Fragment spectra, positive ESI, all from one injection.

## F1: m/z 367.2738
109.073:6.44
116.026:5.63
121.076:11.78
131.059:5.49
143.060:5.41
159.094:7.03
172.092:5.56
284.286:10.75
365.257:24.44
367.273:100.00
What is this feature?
By mass alone: 143.060 C9H7N2+, 121.076 C7H9N2+. Retention 4.2 min.

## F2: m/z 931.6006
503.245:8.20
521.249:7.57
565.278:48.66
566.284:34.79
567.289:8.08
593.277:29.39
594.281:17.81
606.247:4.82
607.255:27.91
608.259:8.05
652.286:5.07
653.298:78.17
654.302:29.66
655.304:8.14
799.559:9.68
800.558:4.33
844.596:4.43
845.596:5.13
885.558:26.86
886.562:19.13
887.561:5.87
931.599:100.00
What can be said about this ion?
Losses from the precursor: C2H6O to 885.558, C5H8O4 to 799.559. Retention 9.3 min.

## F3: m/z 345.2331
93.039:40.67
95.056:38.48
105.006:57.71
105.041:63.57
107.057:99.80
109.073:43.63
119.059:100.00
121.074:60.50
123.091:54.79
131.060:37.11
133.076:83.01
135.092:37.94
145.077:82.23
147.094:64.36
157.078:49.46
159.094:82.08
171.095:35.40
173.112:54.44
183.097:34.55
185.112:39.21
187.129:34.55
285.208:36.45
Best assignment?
By mass alone: 135.092 C8H11N2+, 133.076 C8H9N2+, 131.060 C8H7N2+. Retention 2.4 min.

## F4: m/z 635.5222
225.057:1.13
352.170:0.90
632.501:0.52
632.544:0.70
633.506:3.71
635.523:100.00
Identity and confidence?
Reads as inorganic or metal-containing ion. (p = 0.65). Retention 7.9 min.

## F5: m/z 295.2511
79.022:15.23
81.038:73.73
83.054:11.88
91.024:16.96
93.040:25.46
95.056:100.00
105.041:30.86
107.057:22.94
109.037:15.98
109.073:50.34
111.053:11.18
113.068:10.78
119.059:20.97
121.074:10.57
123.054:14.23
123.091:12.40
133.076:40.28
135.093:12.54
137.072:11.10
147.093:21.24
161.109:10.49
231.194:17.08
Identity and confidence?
No confident match or formula. Retention 3.3 min.

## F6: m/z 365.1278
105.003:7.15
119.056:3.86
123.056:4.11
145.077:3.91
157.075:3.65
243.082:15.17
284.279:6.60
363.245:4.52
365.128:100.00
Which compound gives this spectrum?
By mass alone: 157.075 C10H9N2+, 145.077 C9H9N2+, 123.056 C6H7N2O+. Retention 2.5 min.

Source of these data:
Source: Moorena bouillonii
Instrument: impact HD
Material: cyanobacterial biomass
Extract: dichloromethane-methanol (2:1)
Shrimp association: shrimp
Latitude and longitude as deposited: 10.55 S, 151.04 E
Setting: Papua New Guinea
Study: Moorena bouillonii extracts
Accession: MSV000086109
